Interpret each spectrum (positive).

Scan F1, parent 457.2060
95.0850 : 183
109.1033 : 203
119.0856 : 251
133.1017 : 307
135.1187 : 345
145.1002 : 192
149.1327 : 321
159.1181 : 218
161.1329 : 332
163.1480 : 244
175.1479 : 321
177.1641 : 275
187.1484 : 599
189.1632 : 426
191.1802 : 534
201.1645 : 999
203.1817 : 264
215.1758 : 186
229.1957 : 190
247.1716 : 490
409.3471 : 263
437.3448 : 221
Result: Precursor loses C12H20O10 to 133.1017. Low-mass fragments fit 161.1329 C12H17+, 159.1181 C12H15+, 149.1327 C11H17+, 133.1017 C10H13+, 119.0856 C9H11+. Tentative formulas, best first: C20H34NaO10+, score 0.16. Elutes at 8.0 min.

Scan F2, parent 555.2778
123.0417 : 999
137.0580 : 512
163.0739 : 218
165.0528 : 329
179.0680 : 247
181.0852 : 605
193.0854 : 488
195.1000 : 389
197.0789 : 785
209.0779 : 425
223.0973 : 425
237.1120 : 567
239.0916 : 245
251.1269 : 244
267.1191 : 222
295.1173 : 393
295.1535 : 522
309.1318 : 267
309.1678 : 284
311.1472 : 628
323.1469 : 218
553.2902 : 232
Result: Unassigned. Elutes at 10.0 min.

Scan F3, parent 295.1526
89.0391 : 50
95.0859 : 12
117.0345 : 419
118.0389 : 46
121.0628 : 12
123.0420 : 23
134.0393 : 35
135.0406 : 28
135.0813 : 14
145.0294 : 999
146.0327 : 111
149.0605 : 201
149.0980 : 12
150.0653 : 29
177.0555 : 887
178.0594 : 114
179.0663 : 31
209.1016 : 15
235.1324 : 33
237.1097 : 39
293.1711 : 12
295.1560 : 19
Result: Ion formula probably C14H24NaO5+. The call may need more than this one scan. Elutes at 5.6 min.

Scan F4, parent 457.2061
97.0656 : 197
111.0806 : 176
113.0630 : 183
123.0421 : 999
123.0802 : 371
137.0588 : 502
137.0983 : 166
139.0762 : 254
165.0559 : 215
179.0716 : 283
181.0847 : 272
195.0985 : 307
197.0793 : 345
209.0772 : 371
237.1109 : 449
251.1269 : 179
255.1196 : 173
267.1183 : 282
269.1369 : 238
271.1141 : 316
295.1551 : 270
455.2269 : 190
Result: Ion C20H34NaO10+, likely [M+Na]+ of C20H34O10; structure open. This scan alone may not settle the call. Elutes at 10.5 min.
Peak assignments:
- m/z 97.0656 C6H9O+
- m/z 111.0806 C7H11O+
- m/z 123.0802 C8H11O+
- m/z 139.0762 C8H11O2+
- m/z 165.0559 C9H9O3+
- m/z 179.0716 C10H11O3+
- m/z 181.0847 C8H14NaO3+
- m/z 197.0793 C8H14NaO4+
- m/z 237.1109 C11H18NaO4+
- m/z 251.1269 C12H20NaO4+
- m/z 269.1369 C12H22NaO5+ (loss of C8H12O5)

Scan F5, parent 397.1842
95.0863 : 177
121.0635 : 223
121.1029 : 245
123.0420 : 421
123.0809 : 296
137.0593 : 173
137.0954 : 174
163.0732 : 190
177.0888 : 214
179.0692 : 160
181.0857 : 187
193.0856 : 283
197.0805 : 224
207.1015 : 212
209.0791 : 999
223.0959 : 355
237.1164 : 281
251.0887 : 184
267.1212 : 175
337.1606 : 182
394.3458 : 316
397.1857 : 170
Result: Low-mass fragments fit 121.1029 C9H13+, 95.0863 C7H11+. Elutes at 10.4 min.

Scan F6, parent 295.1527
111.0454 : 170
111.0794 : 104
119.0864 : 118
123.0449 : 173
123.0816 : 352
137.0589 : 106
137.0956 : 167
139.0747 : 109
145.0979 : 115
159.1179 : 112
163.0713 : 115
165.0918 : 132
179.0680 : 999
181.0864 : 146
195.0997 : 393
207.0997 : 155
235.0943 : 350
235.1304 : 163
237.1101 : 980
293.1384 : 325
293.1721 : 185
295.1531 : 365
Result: Ion formula probably C16H23O5+. The call may need more than this one scan. Elutes at 10.2 min.

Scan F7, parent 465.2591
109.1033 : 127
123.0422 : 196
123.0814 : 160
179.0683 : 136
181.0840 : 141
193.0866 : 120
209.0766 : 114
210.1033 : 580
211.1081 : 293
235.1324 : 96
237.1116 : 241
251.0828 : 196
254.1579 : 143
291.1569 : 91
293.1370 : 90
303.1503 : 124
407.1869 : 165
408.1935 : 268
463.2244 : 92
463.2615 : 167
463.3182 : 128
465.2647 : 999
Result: No annotation. Elutes at 10.7 min.

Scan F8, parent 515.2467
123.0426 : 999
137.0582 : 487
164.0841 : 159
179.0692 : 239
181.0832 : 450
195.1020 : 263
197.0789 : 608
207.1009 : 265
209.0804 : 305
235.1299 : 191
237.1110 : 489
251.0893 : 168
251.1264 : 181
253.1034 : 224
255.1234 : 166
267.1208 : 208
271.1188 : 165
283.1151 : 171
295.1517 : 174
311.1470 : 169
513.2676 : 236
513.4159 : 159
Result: Ion formula probably C21H35N6O9+. The call may need more than this one scan. Elutes at 9.9 min.
Peak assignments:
- m/z 164.0841 C10H12O2+•
- m/z 179.0692 C6H7N6O+
- m/z 195.1020 C11H15O3+
- m/z 207.1009 C8H11N6O+
- m/z 237.1110 C9H13N6O2+
- m/z 255.1234 C13H19O5+

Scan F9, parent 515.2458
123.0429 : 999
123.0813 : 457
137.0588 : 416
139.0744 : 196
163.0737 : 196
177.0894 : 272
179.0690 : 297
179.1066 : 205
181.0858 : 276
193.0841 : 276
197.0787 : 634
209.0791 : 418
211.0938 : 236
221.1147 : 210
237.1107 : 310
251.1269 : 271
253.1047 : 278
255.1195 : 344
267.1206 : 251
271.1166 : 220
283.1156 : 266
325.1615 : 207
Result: Ion formula probably C21H35N6O9+. The call may need more than this one scan. Elutes at 10.4 min.
Peak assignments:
- m/z 123.0813 C8H11O+
- m/z 163.0737 C6H7N6+
- m/z 177.0894 C7H9N6+
- m/z 179.0690 C6H7N6O+
- m/z 251.1269 C10H15N6O2+

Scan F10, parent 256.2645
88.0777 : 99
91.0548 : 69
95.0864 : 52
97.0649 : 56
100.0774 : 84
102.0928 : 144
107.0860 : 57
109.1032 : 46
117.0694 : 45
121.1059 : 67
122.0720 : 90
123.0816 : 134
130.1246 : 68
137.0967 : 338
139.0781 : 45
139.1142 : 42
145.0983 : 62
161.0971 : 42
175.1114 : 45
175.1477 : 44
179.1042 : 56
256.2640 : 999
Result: Ion formula probably C16H34NO+. This scan alone may not settle the call. Elutes at 8.2 min.

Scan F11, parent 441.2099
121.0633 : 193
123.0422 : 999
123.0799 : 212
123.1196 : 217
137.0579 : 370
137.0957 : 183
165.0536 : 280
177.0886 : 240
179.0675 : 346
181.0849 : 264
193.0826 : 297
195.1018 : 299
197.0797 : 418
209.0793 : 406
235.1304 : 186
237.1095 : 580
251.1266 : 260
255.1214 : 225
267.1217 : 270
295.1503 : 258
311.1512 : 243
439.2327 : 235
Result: Ion C20H34NaO9+, likely [M+Na]+ of C20H34O9; structure open. This scan alone may not settle the call. Elutes at 10.7 min.
Peak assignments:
- m/z 121.0633 C6H10NaO+
- m/z 137.0957 C9H13O+
- m/z 165.0536 C7H10NaO3+
- m/z 177.0886 C9H14NaO2+
- m/z 181.0849 C8H14NaO3+
- m/z 195.1018 C11H15O3+
- m/z 197.0797 C8H14NaO4+
- m/z 209.0793 C9H14NaO4+
- m/z 235.1304 C12H20NaO3+
- m/z 237.1095 C11H18NaO4+
- m/z 251.1266 C12H20NaO4+ (loss of C8H14O5)
- m/z 255.1214 C11H20NaO5+ (loss of C9H14O4)
- m/z 267.1217 C12H20NaO5+ (loss of C8H14O4)
- m/z 311.1512 C16H23O6+ (loss of C4H11NaO3)

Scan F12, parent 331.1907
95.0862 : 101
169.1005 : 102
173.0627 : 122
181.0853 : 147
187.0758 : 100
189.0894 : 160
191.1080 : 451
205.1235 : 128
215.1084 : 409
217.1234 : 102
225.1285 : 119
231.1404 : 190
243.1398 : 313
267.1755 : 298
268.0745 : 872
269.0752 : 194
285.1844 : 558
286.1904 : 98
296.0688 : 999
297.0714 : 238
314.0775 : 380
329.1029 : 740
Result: Ion formula C20H27O4+; adduct and structure open. Much of the strong signal is not assigned to this ion. Elutes at 6.5 min.

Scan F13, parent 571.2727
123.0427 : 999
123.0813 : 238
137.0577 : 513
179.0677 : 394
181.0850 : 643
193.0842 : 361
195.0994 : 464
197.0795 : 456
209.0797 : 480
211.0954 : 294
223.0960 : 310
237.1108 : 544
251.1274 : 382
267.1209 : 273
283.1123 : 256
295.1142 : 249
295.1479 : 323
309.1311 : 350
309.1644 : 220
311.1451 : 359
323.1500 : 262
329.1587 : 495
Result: Tentative formulas, best first: C26H44NaO12+, score 0.13. Elutes at 10.5 min.

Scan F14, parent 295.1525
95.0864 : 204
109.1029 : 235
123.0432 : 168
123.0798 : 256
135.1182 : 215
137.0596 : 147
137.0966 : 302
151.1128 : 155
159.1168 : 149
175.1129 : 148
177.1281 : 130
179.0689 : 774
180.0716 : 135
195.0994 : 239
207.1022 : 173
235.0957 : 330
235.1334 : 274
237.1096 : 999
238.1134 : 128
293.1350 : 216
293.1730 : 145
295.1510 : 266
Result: Ion formula probably C16H23O5+. The call may need more than this one scan. Elutes at 10.7 min.

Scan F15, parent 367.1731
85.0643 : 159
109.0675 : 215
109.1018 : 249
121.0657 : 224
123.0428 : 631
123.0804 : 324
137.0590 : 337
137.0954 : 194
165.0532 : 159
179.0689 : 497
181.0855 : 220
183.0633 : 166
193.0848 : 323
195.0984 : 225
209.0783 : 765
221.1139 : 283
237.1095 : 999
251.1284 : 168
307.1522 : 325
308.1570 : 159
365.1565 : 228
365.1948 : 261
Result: Ion formula probably C17H28NaO7+. The call may need more than this one scan. Elutes at 10.2 min.
Peak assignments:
- m/z 85.0643 C5H9O+
- m/z 109.1018 C8H13+
- m/z 121.0657 C8H9O+
- m/z 123.0804 C8H11O+
- m/z 137.0954 C7H14NaO+
- m/z 165.0532 C7H10NaO3+
- m/z 179.0689 C8H12NaO3+ (loss of C9H16O4)
- m/z 181.0855 C8H14NaO3+ (loss of C9H14O4)
- m/z 183.0633 C7H12NaO4+ (loss of C10H16O3)
- m/z 193.0848 C9H14NaO3+ (loss of C8H14O4)
- m/z 209.0783 C9H14NaO4+ (loss of C8H14O3)
- m/z 237.1095 C11H18NaO4+ (loss of C6H10O3)
- m/z 307.1522 C15H24NaO5+ (loss of C2H4O2)

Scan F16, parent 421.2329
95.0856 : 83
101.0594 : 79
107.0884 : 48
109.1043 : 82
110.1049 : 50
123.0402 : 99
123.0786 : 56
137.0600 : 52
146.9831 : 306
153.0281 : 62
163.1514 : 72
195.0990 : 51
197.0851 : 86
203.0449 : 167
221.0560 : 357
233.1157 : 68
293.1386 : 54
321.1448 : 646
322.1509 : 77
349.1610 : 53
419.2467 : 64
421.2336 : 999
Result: Tentatively Tri(butoxyethyl)phosphate, CCCCOCCOP(=O)(OCCOCCCC)OCCOCCCC (C18H39O7P, [M+Na]+). Class: Organic phosphoric acids and derivatives. Elutes at 7.2 min.
Candidates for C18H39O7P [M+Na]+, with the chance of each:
- Tri(butoxyethyl)phosphate, CCCCOCCOP(=O)(OCCOCCCC)OCCOCCCC: 0.61
- other: 0.39
Peak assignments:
- m/z 95.0856 C7H11+
- m/z 101.0594 C5H9O2+
- m/z 123.0786 C6H12NaO+
- m/z 146.9831 C2H5NaO4P+
- m/z 203.0449 C6H13NaO4P+
- m/z 221.0560 C6H15NaO5P+
- m/z 321.1448 C12H27NaO6P+ (loss of C6H12O)
- m/z 421.2336 precursor

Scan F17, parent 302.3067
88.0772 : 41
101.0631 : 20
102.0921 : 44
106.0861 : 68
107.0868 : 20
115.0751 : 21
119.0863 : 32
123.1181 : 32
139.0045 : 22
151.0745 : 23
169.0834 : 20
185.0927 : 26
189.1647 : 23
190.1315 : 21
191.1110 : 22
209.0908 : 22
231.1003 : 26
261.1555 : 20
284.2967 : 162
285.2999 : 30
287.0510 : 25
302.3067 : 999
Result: Ion formula C18H40NO2+; adduct and structure open. Elutes at 6.5 min.

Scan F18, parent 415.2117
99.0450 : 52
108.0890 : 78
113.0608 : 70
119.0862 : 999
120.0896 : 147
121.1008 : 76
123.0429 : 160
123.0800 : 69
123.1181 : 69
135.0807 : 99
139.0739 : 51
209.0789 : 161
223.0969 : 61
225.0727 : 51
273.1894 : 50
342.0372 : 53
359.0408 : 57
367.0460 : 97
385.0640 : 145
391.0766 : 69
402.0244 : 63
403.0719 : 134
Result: Ion C24H31O6+, likely [M+H]+ of C24H30O6; structure open. Elutes at 6.3 min.
Peak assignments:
- m/z 99.0450 C5H7O2+
- m/z 113.0608 C6H9O2+
- m/z 119.0862 C9H11+
- m/z 121.1008 C9H13+
- m/z 123.0800 C8H11O+
- m/z 123.1181 C9H15+
- m/z 135.0807 C9H11O+
- m/z 223.0969 C12H15O4+ (loss of C12H16O2)

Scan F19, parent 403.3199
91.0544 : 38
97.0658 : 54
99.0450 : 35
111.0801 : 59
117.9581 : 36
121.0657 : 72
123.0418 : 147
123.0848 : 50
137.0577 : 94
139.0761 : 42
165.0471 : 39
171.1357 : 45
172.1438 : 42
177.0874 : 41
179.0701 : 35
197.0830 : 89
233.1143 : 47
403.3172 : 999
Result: Low-mass fragments fit 99.0450 C5H7O2+, 97.0658 C6H9O+, 91.0544 C7H7+. Elutes at 8.6 min.

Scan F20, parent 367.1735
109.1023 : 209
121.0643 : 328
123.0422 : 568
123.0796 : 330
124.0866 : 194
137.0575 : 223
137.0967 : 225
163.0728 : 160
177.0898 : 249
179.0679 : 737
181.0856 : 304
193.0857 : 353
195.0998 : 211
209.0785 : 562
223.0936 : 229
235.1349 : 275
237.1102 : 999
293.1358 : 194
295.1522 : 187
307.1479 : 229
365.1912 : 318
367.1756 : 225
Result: Ion formula probably C17H28NaO7+. This scan alone may not settle the call. Elutes at 10.8 min.
Peak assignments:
- m/z 109.1023 C8H13+
- m/z 123.0796 C6H12NaO+
- m/z 137.0967 C9H13O+
- m/z 163.0728 C8H12NaO2+
- m/z 177.0898 C9H14NaO2+ (loss of C8H14O5)
- m/z 179.0679 C8H12NaO3+ (loss of C9H16O4)
- m/z 181.0856 C8H14NaO3+ (loss of C9H14O4)
- m/z 195.0998 C9H16NaO3+ (loss of C8H12O4)
- m/z 209.0785 C9H14NaO4+ (loss of C8H14O3)
- m/z 235.1349 C14H19O3+ (loss of C3H9NaO4)
- m/z 237.1102 C11H18NaO4+ (loss of C6H10O3)
- m/z 293.1358 C14H22NaO5+ (loss of C3H6O2)
- m/z 295.1522 C14H24NaO5+ (loss of C3H4O2)
- m/z 367.1756 precursor

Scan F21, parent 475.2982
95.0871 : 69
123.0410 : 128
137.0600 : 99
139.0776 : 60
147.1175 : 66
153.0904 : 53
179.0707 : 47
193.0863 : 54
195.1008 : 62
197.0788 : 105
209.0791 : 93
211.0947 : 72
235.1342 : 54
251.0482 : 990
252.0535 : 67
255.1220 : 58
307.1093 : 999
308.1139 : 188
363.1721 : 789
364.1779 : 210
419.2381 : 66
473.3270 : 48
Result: Ion C28H44O4P+, likely [M+H]+ of C28H43O4P; structure open. Elutes at 8.4 min.
Candidates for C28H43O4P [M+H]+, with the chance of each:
- bis(2,4-ditert-butylphenyl) hydrogen phosphate, CC(C)(C)c1ccc(OP(=O)(O)Oc2ccc(C(C)(C)C)cc2C(C)(C)C)c(C(C)(C)C)c1: 0.44
- bis(2,6-ditert-butylphenyl) hydrogen phosphate, CC(C)(C)c1cccc(C(C)(C)C)c1OP(=O)(O)Oc1c(C(C)(C)C)cccc1C(C)(C)C: 0.07
- bis(4-tert-butylphenyl) 2-ethylhexyl phosphate, CCCCC(CC)COP(=O)(Oc1ccc(C(C)(C)C)cc1)Oc1ccc(C(C)(C)C)cc1: 0.04
- CC(C)(C)CC(C)(C)c1ccc(OP(=O)(O)Oc2ccc(C(C)(C)CC(C)(C)C)cc2)cc1: 0.03
- other: 0.42
Peak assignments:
- m/z 95.0871 C7H11+
- m/z 147.1175 C11H15+
- m/z 251.0482 C12H12O4P+
- m/z 307.1093 C16H20O4P+ (loss of C12H24)
- m/z 363.1721 C20H28O4P+ (loss of C8H16)
- m/z 419.2381 C24H36O4P+ (loss of C4H8)

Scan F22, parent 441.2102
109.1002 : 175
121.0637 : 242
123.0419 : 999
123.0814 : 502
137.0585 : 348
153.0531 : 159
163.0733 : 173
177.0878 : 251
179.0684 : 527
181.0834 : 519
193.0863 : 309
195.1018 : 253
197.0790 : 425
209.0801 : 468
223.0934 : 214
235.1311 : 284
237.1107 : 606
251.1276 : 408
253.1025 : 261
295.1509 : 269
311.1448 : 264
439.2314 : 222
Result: Ion C20H34NaO9+, likely [M+Na]+ of C20H34O9; structure open. Elutes at 10.1 min.
Peak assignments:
- m/z 121.0637 C6H10NaO+
- m/z 123.0814 C8H11O+
- m/z 153.0531 C6H10NaO3+
- m/z 163.0733 C8H12NaO2+
- m/z 179.0684 C8H12NaO3+
- m/z 181.0834 C8H14NaO3+
- m/z 193.0863 C11H13O3+
- m/z 195.1018 C11H15O3+
- m/z 197.0790 C8H14NaO4+
- m/z 209.0801 C9H14NaO4+
- m/z 235.1311 C12H20NaO3+
- m/z 237.1107 C11H18NaO4+

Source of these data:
Organism listed for the study: Homo sapiens
Instrument: maXis
Sample: extract: ethanol; material: rosemary; method: C18 RP-UHPLC, positive polarity, Bruker maXis Impact
Study: CIAO C18-LC-MS/MS Positive Polarity
